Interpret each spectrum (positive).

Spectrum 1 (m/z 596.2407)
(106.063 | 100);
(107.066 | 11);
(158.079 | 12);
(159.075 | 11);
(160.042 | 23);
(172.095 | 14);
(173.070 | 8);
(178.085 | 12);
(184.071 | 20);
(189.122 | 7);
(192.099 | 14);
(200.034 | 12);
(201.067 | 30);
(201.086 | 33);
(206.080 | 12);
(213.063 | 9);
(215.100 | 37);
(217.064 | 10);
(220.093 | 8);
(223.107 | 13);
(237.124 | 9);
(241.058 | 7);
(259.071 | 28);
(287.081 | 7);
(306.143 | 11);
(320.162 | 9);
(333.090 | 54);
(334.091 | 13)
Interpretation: Ion formula probably C31H35N5NaO6+. This ion alone may not settle the call. Estimated probability 0.77. It comes off at 270 s.
Annotated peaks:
- 200.034: C11H6NO3+
- 189.122: C8H17N2O3+
- 106.063: C5H9NNa+

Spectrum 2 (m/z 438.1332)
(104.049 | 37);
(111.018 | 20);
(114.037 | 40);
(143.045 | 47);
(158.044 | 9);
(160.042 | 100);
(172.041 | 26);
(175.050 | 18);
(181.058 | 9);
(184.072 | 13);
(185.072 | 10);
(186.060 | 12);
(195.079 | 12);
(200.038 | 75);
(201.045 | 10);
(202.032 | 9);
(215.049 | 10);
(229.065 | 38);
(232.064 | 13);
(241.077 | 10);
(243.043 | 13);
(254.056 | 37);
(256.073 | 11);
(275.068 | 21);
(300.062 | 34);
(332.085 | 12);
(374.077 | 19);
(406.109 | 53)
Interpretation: Likely formula C19H23N3O7S ([M+H]+, ion C19H24N3O7S+). Estimated probability 0.88. It comes off at 287 s.
Annotated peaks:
- 406.109: C18H20N3O6S+ loss of CH4O
- 374.077: C17H16N3O5S+ loss of C2H8O2
- 332.085: C15H14N3O6+
- 254.056: C13H8N3O3+
- 232.064: C9H14NO4S+
- 202.032: C11H8NOS+
- 200.038: C8H10NO3S+
- 175.050: C9H7N2O2+
- 160.042: C6H10NO2S+
- 158.044: C6H8NO4+
- 143.045: C5H7N2O3+
- 114.037: C5H8NS+
- 111.018: C4H3N2O2+
- 104.049: C7H6N+

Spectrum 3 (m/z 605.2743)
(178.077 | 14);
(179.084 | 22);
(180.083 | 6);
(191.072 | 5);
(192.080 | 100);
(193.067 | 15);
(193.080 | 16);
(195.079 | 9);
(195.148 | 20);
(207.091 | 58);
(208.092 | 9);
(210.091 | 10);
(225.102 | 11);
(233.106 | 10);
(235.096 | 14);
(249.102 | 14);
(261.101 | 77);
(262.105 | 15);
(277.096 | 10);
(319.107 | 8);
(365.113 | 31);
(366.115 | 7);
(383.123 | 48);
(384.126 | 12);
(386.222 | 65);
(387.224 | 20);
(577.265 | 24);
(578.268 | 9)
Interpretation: [M+H]+ of C31H36N6O7; best candidate, uncertain: CCCCC1=NC2(CCCC2)C(=O)N1Cc1ccc(-c2ccccc2-c2nnn(C3OC(C(=O)O)C(O)C(O)C3O)n2)cc1. Class: Benzene and substituted derivatives. Estimated probability 0.55. It comes off at 269 s.
Annotated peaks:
- 319.107: C19H15N2O3+
- 277.096: C17H13N2O2+
- 261.101: C17H13N2O+
- 249.102: C16H13N2O+
- 233.106: C16H13N2+
- 225.102: C14H13N2O+
- 210.091: C14H12NO+
- 207.091: C14H11N2+
- 195.148: C11H19N2O+
- 195.079: C14H11O+
- 192.080: C14H10N+
- 179.084: C14H11+
Candidates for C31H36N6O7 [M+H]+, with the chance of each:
- CCCCC1=NC2(CCCC2)C(=O)N1Cc1ccc(-c2ccccc2-c2nnn(C3OC(C(=O)O)C(O)C(O)C3O)n2)cc1 55%
- CCCCC1=NC2(CCCC2)C(=O)N1Cc1ccc(-c2ccccc2-c2nnnn2C2OC(C(=O)O)C(O)C(O)C2O)cc1 7%
- other 38%

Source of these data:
Sample origin: Homo sapiens
Acquired on: maXis
Run details: material: plasma
Dataset: S aureus infection biomarkers
